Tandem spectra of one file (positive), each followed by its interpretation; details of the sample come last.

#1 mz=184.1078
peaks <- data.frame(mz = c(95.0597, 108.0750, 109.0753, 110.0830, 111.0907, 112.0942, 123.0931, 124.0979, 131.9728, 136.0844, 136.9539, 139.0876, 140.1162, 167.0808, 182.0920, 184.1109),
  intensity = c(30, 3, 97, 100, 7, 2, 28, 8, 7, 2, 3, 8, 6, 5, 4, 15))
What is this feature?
Best ion formula, uncertain: C8H14N3O2+. This spectrum alone may not be enough to confirm it. RT 0.2 min.
Structure candidates, most likely first: 2-amino-3-(1,3-dimethylimidazol-1-ium-4-yl)propanoic acid, Cn1c[n+](C)cc1CC(N)C(=O)O as [M]+, p=0.08; 2-amino-3-(2,3-dimethylimidazol-4-yl)propanoic acid, Cc1ncc(CC(N)C(=O)O)n1C as [M+H]+, p=0.05; 2-amino-3-(3,5-dimethylimidazol-4-yl)propanoic acid, Cc1ncn(C)c1CC(N)C(=O)O as [M+H]+, p=0.05; something else, p=0.82
Fragment ions: 95.0597 C5H7N2+ (loss of C3H7NO2); 109.0753 C6H9N2+ (loss of C2H5NO2); 111.0907 C6H11N2+ (loss of C2H3NO2); 167.0808 C8H11N2O2+ (loss of NH3)

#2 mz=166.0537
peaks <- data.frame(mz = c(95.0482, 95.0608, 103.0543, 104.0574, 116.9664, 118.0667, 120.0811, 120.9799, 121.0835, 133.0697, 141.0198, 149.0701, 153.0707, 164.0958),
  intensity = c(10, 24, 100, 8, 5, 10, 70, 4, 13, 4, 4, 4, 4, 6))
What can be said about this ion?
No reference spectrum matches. No confident formula. Fragments with one fitting formula: 103.0543 C8H7+. RT 0.3 min.

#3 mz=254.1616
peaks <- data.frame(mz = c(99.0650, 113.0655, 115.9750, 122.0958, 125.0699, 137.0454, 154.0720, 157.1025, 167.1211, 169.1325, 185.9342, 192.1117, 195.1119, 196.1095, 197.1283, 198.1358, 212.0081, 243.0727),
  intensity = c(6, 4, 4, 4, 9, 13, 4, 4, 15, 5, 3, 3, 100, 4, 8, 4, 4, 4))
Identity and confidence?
Tentatively Verpacamide A, NC(N)=NCCCC1NC(=O)C2CCCN2C1=O or a related isomer (C11H19N5O2, [M+H]+). Likely class: Carboxylic acids and derivatives. RT 0.4 min.
Structure candidates for C11H19N5O2 [M+H]+, most likely first: Verpacamide A, NC(N)=NCCCC1NC(=O)C2CCCN2C1=O, p=0.55; something else, p=0.45
Fragment ions: 137.0454 C5H5N4O+ (loss of C6H15NO); 195.1119 C10H15N2O2+ (loss of CH5N3); 197.1283 C10H17N2O2+ (loss of CH3N3)

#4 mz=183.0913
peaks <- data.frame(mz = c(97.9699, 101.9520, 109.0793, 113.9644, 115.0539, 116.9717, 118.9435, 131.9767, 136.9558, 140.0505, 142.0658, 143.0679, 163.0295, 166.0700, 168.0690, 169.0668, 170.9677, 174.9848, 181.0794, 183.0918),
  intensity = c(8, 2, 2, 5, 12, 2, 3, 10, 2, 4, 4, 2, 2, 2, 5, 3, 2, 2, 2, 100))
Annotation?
The ion is C12H11N2+. RT 2.8 min.

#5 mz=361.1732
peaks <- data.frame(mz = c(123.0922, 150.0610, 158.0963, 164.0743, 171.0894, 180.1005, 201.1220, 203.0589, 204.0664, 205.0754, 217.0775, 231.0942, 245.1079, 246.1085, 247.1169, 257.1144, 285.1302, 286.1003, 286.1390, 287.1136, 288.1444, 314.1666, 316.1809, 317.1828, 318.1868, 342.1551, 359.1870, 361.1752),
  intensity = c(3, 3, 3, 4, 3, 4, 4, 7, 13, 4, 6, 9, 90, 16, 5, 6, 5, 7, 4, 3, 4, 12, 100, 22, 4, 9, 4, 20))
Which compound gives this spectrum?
Tentatively Enrofloxacin, CCN1CCN(c2cc3c(cc2F)c(=O)c(C(=O)O)cn3C2CC2)CC1 or a related isomer (C19H22FN3O3, [M+H]+). What was isolated is the M+1 isotope of that ion. RT 3.0 min.

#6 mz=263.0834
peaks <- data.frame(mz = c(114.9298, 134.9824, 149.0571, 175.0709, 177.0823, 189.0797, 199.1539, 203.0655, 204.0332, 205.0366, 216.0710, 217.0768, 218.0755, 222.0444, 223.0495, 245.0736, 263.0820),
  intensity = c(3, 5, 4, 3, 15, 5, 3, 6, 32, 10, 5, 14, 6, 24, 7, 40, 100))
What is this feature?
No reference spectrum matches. Tentative formulas, best first: C14H16O3P+ (score 0.79, explains 50%); C15H16ClO2+ (score 0.14, explains 42%). Top candidate: [M+H]+ of C14H15O3P. Mass differences fit H2O to 245.0736, C3H2O3 to 177.0823. RT 3.5 min.

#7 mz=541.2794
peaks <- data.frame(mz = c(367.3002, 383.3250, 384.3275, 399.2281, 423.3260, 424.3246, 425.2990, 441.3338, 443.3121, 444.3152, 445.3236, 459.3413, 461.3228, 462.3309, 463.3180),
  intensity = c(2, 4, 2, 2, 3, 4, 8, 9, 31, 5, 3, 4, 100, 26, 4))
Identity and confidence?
Likely CC(CCC(CCO)OS(=O)(=O)O)C1CCC2C3C(O)CC4CC(O)CCC4(C)C3CC(O)C12C or a close isomer (C26H46O8S, [M+Na]+). Likely class: Steroids and steroid derivatives. RT 4.6 min.
Fragment ions: 443.3121 C26H44NaO4+ (loss of H2O4S); 461.3228 C26H46NaO5+ (loss of SO3)

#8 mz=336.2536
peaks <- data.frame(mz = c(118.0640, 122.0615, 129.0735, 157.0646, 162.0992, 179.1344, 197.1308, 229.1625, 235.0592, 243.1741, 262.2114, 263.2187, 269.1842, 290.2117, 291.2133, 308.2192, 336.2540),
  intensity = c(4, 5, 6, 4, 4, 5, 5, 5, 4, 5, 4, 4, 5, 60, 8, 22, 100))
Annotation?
Best ion formula, uncertain: C20H34NO3+. RT 4.7 min.
Fragment ions: 157.0646 C11H9O+ (loss of C9H25NO2); 243.1741 C17H23O+ (loss of C3H11NO2); 290.2117 C18H28NO2+ (loss of C2H6O); 336.2540 precursor

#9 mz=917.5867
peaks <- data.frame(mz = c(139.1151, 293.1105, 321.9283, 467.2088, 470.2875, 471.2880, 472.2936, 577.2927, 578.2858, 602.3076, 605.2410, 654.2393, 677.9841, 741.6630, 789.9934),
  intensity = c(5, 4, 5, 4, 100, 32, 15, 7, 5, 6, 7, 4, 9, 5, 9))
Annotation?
Best ion formula, uncertain: C52H82N2NaO10+. RT 4.7 min.
Fragment ions: 293.1105 C12H18N2NaO5+; 470.2875 C26H41NNaO5+; 577.2927 C33H41N2O7+; 602.3076 C34H45NNaO7+

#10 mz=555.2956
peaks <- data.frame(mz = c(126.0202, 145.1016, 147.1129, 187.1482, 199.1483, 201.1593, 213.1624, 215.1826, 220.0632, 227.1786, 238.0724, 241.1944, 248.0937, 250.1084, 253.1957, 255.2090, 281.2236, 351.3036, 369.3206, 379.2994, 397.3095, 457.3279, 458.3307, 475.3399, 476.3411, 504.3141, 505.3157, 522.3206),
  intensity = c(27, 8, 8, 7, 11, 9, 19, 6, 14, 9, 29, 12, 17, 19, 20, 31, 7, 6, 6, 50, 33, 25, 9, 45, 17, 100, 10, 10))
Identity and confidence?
The ion is C27H48NaO8S+. This scan alone may not settle the call. RT 4.8 min.

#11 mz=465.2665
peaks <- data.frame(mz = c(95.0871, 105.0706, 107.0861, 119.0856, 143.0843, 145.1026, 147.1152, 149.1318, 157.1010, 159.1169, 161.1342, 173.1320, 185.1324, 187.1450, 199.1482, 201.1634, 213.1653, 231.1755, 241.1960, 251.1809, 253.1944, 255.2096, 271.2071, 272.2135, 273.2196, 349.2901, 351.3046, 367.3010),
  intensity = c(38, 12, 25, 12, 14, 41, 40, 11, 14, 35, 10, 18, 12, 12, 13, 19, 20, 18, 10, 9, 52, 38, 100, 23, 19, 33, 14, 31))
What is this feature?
The ion is C26H41O5S+. RT 4.8 min.

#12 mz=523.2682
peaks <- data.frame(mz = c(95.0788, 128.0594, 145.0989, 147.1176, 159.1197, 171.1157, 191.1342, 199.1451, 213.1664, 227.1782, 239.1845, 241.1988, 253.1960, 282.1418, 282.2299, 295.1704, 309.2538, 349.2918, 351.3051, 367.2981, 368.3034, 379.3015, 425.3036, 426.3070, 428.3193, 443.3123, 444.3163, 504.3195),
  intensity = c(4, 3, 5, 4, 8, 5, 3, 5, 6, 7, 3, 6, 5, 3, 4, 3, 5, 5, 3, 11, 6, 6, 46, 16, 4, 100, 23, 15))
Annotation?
Best ion formula, uncertain: C26H44NaO7S+. RT 4.8 min.
Structure candidates for C26H44O7S [M+Na]+, most likely first: C=CC(CCC(C)C1CCC2C3C(O)CC4CC(O)CCC4(C)C3CC(O)C12C)OS(=O)(=O)O (in silico), p=0.14; something else, p=0.86
Fragment ions: 147.1176 C11H15+; 159.1197 C9H19S+; 213.1664 C13H25S+; 241.1988 C15H29S+; 349.2918 C23H41S+ (loss of C3H3NaO7); 367.2981 C24H40NaO+ (loss of C2H4O6S); 425.3036 C26H42NaO3+ (loss of H2O4S); 443.3123 C26H44NaO4+ (loss of SO3)

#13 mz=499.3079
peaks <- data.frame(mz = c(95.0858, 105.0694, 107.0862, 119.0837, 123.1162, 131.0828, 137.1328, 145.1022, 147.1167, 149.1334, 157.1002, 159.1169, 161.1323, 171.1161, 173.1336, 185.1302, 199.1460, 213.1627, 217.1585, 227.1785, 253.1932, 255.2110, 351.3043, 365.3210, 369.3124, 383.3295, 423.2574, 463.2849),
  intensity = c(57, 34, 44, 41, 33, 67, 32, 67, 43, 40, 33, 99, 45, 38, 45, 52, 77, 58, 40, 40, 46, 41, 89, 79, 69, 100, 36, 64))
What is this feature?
Best ion formula, uncertain: C27H47O6S+. This ion alone may not settle the call. RT 4.9 min.
Fragment ions: 95.0858 C7H11+; 105.0694 C8H9+; 107.0862 C8H11+; 123.1162 C9H15+; 137.1328 C10H17+; 147.1167 C11H15+; 149.1334 C11H17+; 157.1002 C12H13+; 159.1169 C12H15+; 161.1323 C12H17+; 171.1161 C13H15+; 217.1585 C15H21O+; 227.1785 C17H23+; 255.2110 C19H27+; 351.3043 C26H39+ (loss of CH8O6S); 423.2574 C24H39O4S+ (loss of C3H8O2)

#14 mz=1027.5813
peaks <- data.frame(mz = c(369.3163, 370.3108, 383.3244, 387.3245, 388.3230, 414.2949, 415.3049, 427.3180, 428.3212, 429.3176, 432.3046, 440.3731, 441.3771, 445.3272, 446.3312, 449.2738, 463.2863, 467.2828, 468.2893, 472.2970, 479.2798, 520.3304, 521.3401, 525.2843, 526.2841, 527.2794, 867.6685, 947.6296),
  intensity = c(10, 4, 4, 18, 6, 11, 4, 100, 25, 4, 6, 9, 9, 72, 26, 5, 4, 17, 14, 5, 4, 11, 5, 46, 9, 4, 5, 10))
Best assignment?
Best ion formula, uncertain: C52H92NaO14S2+. RT 5.0 min.
Fragment ions: 369.3163 C26H41O+; 427.3180 C26H44NaO3+; 441.3771 C27H53O2S+; 445.3272 C26H46NaO4+

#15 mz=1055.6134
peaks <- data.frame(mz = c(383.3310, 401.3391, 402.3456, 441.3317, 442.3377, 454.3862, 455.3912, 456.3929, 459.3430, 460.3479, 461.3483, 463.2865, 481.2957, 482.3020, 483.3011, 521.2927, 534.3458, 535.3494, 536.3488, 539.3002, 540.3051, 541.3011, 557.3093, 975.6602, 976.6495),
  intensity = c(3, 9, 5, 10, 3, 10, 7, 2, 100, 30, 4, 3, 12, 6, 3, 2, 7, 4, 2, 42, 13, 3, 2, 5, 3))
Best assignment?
Best ion formula, uncertain: C54H96NaO14S2+. RT 5.2 min.
Fragment ions: 401.3391 C25H46NaO2+; 455.3912 C28H55O2S+; 459.3430 C27H48NaO4+; 975.6602 C54H96NaO11S+ (loss of SO3)

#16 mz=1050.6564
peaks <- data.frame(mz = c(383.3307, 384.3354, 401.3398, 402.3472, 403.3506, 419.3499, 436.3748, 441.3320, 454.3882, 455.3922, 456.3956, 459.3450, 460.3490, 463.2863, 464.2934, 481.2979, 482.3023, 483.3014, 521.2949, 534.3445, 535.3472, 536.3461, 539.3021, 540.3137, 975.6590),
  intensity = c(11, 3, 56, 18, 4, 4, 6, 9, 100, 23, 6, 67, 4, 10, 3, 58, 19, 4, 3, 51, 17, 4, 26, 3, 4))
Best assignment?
Likely formula C27H48O7S ([2M+NH4]+, ion C54H100NO14S2+). Likely class: Steroids and steroid derivatives. This ion alone may not settle the call. RT 5.2 min.
Fragment ions: 383.3307 C27H43O+; 401.3398 C27H45O2+; 454.3882 C27H52NO4+; 459.3450 C29H47O4+; 463.2863 C27H43O4S+; 481.2979 C27H45O5S+; 975.6590 C53H99O11S2+ (loss of CHNO3)

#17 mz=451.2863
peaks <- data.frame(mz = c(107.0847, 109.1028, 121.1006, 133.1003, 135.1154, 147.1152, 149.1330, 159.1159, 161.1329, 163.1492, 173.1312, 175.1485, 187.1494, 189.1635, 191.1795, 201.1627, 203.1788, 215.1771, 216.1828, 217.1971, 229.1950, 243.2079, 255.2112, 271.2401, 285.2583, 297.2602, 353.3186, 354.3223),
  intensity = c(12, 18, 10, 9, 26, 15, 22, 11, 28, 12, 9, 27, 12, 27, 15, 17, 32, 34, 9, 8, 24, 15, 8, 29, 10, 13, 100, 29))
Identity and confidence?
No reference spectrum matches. No confident formula. Fragments with one fitting formula: 161.1329 C12H17+, 149.1330 C11H17+, 121.1006 C9H13+. RT 5.4 min.

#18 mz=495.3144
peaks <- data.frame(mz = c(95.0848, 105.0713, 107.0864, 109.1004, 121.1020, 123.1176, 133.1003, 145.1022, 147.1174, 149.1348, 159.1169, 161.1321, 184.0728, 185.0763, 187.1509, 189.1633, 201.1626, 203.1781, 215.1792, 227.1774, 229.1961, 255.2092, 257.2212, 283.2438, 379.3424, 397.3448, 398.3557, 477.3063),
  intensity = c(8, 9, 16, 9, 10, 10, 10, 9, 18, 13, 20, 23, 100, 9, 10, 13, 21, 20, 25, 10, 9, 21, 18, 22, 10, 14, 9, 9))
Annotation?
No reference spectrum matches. No confident formula. Fragments with one fitting formula: 161.1321 C12H17+, 159.1169 C12H15+, 147.1174 C11H15+, 109.1004 C8H13+, 95.0848 C7H11+. RT 5.4 min.

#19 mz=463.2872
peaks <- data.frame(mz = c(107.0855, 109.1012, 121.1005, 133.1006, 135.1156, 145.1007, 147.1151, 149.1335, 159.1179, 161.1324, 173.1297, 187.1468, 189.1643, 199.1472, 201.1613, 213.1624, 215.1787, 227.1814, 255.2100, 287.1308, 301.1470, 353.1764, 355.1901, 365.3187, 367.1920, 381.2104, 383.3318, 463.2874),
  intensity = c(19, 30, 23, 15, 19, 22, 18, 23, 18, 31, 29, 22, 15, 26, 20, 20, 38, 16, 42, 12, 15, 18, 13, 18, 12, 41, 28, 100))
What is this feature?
Best ion formula, uncertain: C27H43O4S+. RT 5.7 min.
Structure candidates for C27H46O6S [M+H-2H2O]+, most likely first: CC(CC=CC(C)C1CCC2C3C(O)CC4CC(O)CCC4(C)C3CCC12C)COS(=O)(=O)O (in silico), p=0.11; something else, p=0.89
Fragment ions: 107.0855 C8H11+; 109.1012 C8H13+; 121.1005 C9H13+; 133.1006 C10H13+; 145.1007 C11H13+; 161.1324 C12H17+; 189.1643 C14H21+; 199.1472 C15H19+; 215.1787 C16H23+; 255.2100 C19H27+; 287.1308 C14H23O4S+ (loss of C13H20); 301.1470 C15H25O4S+ (loss of C12H18); 365.3187 C27H41+ (loss of H2O4S); 367.1920 C20H31O4S+ (loss of C7H12); 381.2104 C21H33O4S+ (loss of C6H10); 383.3318 C27H43O+ (loss of SO3); 463.2874 precursor

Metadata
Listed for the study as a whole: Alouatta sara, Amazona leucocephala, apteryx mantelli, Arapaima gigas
Instrument: maXis
Extract: methanol, 6x diluted
Method: Kinetex Polar C18, qTOF maXis, positive mode
Title: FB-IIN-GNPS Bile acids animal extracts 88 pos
